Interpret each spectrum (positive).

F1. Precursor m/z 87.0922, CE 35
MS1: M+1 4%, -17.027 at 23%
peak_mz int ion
70.066 1.00 C4H8N+ (NH3 lost)
87.092 0.23 C4H11N2+ precursor
58.066 0.03
53.039 0.02
Annotation: C4H11N2+; most likely C4H10N2 as [M+H]+. No structure assigned. Retention 1325 s.
Possible structures for C4H10N2 [M+H]+ (probability): 2-methylprop-1-ene-1,1-diamine, CC(C)=C(N)N (11%) | 1-imino-2-methylpropan-2-amine, CC(C)(N)C=N (4%) | but-3-ene-1,1-diamine, C=CCC(N)N (4%) | 2-(methylideneamino)propan-2-amine, C=NC(C)(C)N (4%) | pyrrolidin-3-amine, NC1CCNC1 (3%) | not listed (74%)

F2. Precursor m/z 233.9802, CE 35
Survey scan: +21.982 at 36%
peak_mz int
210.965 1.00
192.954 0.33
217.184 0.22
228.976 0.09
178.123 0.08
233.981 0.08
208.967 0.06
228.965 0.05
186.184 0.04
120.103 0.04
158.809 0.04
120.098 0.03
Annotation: Likely inorganic or metal-containing ion. Retention 1311 s.

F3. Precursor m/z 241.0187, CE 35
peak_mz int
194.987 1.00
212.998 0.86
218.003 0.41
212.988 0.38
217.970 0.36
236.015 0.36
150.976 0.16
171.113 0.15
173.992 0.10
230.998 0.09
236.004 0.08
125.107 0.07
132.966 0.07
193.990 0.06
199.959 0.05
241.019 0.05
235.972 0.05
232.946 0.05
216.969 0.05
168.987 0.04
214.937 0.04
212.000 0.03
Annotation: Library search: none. Formula: undetermined. Mass differences fit C2H4 to 212.988. The spectrum may be mixed. Retention 1330 s.

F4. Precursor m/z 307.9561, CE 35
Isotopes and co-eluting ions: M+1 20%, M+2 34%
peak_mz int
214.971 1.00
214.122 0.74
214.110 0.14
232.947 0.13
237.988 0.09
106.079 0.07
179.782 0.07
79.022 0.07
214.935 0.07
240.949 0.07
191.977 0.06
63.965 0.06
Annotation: Likely inorganic or metal-containing ion. This scan alone may not settle the call. Retention 1331 s.

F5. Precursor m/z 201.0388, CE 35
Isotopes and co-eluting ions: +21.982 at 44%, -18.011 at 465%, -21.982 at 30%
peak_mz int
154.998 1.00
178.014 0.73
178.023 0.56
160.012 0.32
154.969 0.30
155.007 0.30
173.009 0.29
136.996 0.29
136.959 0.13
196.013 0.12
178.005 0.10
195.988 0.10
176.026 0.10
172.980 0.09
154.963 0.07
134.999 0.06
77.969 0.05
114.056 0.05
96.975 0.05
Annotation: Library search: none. Formula: undetermined. Mass differences fit C2H4 to 173.009, C2H6O to 154.998. Fragments with one fitting formula: 173.009 C6H5O6+. Retention 1320 s.

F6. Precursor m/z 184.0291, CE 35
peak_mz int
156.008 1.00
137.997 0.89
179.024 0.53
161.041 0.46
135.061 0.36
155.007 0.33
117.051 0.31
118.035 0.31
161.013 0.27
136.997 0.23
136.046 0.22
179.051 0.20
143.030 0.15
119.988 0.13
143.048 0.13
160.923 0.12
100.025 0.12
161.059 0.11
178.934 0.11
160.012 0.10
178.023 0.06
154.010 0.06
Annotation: Reads as iron adduct ion (FeC6H12N2O+). The spectrum may be mixed. Retention 1310 s.

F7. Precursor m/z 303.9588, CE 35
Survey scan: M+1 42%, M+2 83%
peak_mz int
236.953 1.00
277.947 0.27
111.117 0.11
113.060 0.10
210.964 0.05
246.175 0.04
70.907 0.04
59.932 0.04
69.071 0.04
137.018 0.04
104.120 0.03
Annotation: Likely inorganic or metal-containing ion. Retention 1322 s.

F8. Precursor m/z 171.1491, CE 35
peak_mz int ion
171.149 1.00 C9H19N2O+ precursor
125.107 0.89 C7H13N2+ (C2H6O lost)
89.071 0.59 C3H9N2O+ (C6H10 lost)
72.045 0.44 C3H6NO+ (C6H13N lost)
83.086 0.15 C6H11+ (C3H8N2O lost)
148.943 0.08
148.977 0.06
130.933 0.04
86.060 0.04 C4H8NO+ (C5H11N lost)
154.087 0.02
55.055 0.02
166.954 0.02
126.092 0.02
71.050 0.02
81.070 0.02
153.091 0.02
142.086 0.02
97.010 0.02
84.081 0.02
83.918 0.02
Annotation: C9H19N2O+; most likely C9H18N2O as [M+H]+. No structure assigned. This scan alone may not settle the call. The spectrum may be mixed. Retention 1340 s.
Possible structures for C9H18N2O [M+H]+ (probability): 3-Cyclohexyl-1,1-dimethylurea, CN(C)C(=O)NC1CCCCC1 (18%) | not listed (82%)

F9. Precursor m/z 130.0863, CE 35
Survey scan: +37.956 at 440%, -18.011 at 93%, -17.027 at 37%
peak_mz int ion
74.097 1.00 C4H12N+ (C2O2 lost)
130.086 0.65 C6H12NO2+ precursor
56.050 0.61 C3H6N+ (C3H6O2 lost)
82.868 0.48
Annotation: C6H12NO2+; most likely C6H11NO2 as [M+H]+. No structure assigned. Likely class: Carboxylic acids and derivatives. Retention 1312 s.
Possible structures for C6H11NO2 [M+H]+ (probability): N,N-diethyl-2-oxoacetamide, CCN(CC)C(=O)C=O (27%) | O=C(CO)CCN1CC1 (in silico) (13%) | not listed (60%)

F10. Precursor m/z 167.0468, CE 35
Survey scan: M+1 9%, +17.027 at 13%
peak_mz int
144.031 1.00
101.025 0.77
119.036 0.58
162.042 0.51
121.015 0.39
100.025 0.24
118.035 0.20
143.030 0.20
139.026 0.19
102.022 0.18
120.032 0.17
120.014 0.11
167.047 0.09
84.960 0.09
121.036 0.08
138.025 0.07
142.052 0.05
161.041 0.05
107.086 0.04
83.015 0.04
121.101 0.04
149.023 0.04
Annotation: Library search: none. Formula: undetermined. Retention 1328 s.

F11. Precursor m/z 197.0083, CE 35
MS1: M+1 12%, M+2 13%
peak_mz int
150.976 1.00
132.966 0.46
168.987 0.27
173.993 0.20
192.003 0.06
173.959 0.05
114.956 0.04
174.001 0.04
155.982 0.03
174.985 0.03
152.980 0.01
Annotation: Likely inorganic or metal-containing ion. Retention 1326 s.

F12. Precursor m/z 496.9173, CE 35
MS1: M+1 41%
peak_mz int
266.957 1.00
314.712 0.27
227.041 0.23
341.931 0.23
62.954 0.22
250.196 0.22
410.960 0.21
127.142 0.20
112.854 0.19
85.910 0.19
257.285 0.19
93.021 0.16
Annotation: Likely inorganic or metal-containing ion. Retention 1334 s.

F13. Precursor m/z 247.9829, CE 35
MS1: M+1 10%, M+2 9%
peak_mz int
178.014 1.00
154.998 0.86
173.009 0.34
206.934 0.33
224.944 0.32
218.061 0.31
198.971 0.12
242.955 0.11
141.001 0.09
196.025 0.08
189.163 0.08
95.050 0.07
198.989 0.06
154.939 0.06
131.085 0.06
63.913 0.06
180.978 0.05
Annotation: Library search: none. Formula: undetermined. Fragments with one fitting formula: 173.009 C6H5O6+. Retention 1332 s.

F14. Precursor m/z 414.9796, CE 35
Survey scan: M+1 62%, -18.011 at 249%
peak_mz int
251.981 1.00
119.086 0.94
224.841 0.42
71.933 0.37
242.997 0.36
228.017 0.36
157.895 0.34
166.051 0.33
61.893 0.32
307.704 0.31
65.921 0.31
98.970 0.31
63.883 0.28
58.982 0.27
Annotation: Likely inorganic or metal-containing ion. Retention 1309 s.

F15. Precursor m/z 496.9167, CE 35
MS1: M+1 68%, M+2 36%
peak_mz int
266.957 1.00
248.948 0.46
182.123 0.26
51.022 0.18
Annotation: Likely inorganic or metal-containing ion. Retention 1313 s.

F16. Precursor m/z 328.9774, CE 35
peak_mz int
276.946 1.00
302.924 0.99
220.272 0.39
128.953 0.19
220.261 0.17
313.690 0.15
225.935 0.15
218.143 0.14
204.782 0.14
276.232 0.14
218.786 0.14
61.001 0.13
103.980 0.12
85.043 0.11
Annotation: Likely inorganic or metal-containing ion. Retention 1339 s.

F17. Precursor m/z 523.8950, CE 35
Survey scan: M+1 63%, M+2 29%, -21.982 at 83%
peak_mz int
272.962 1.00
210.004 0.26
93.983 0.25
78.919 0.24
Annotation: Likely inorganic or metal-containing ion. Retention 1331 s.

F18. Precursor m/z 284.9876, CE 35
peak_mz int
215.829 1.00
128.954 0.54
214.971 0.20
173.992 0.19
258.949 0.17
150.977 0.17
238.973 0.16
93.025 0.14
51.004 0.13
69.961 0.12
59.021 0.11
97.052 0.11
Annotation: Likely inorganic or metal-containing ion. Retention 1338 s.

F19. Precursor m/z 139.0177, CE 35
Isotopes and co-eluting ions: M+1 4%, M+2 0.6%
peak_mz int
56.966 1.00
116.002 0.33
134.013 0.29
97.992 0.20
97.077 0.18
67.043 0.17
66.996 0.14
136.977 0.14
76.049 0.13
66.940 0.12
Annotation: Reads as calcium adduct ion (CaC4H7N2O+). Retention 1314 s.

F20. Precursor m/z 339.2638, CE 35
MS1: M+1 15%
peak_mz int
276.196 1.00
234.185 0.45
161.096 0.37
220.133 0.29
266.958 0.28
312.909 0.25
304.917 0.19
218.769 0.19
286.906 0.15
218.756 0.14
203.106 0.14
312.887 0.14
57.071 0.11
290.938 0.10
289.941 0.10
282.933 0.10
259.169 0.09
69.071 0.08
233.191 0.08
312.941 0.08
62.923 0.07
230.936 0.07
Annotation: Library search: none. Tentative formulas, best first: C19H35N2O3+ (30% of fragment height). Retention 1321 s.

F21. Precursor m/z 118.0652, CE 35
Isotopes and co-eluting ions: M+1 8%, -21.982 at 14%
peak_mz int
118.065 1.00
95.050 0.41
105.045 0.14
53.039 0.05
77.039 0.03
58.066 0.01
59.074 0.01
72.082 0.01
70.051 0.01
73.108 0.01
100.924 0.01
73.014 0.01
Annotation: Best ion formula, uncertain: C8H8N+. Retention 1312 s.

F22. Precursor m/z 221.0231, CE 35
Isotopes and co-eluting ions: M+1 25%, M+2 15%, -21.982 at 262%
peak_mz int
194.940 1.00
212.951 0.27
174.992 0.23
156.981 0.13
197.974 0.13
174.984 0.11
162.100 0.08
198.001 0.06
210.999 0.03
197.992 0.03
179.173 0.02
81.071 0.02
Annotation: Likely inorganic or metal-containing ion. Retention 1332 s.

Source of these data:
MS platform: Q Exactive
Run details: latitude and longitude as deposited: 48.15 N, 123.01 W; time: 48 hours; setting: Puget Sound seawater, 8 m depth, summer; material: marine particulate matter on filter; treatment: 13C7,15N-labelled homarine; dose: 90 nM; method: HILIC positive mode DDA
Study: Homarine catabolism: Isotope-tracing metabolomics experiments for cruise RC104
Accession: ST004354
